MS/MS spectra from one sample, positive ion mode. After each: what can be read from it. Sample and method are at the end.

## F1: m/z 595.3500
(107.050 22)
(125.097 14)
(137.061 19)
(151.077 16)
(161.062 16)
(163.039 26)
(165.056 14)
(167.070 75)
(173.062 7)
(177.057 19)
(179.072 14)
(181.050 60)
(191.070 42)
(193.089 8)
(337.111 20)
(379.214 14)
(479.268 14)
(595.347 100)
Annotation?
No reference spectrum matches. Formula: undetermined. Low-mass fragments fit 107.050 C7H7O+. Elutes at 3.6 min.

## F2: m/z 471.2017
(107.049 14) C7H7O+
(131.049 4) C9H7O+
(133.065 16) C9H9O+
(137.060 21) C8H9O2+
(147.044 5) C9H7O2+
(147.080 8) C10H11O+
(161.060 15) C10H9O2+
(162.067 18)
(163.075 6) C10H11O2+
(185.096 9) C13H13O+
(229.086 6) C14H13O3+
(235.075 12) C16H11O2+
(249.127 4) C18H17O+
(255.101 6) C16H15O3+
(267.101 7) C17H15O3+
(277.121 8) C19H17O2+
(309.147 100) C20H21O3+
(310.151 27)
Identity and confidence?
Ion formula probably C26H31O8+. Elutes at 3.5 min.

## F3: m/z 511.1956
(93.071 3) C7H9+
(97.101 4) C7H13+
(99.044 3) C5H7O2+
(107.086 4) C8H11+
(121.101 4)
(125.096 10)
(149.096 4) C10H13O+
(167.071 3) C9H11O3+
(167.109 3)
(185.045 4) C8H9O5+
(189.112 6) C9H17O4+
(227.128 7) C12H19O4+
(245.138 4)
(273.073 5) C13H14NaO5+
(333.109 3) C19H18NaO4+
(349.147 3)
(475.265 3)
(511.194 100) C26H32NaO9+ precursor
Identity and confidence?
Ion C26H32NaO9+, likely [M+Na]+ of C26H32O9; structure open. Elutes at 3.5 min.

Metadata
Source: Homo sapiens
MS platform: Q Exactive
Preparation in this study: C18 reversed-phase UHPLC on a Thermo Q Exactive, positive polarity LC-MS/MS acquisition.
Method: C18 RP-UHPLC, positive mode, Q Exactive
Material: feces
Dataset: ONR HumanStudy
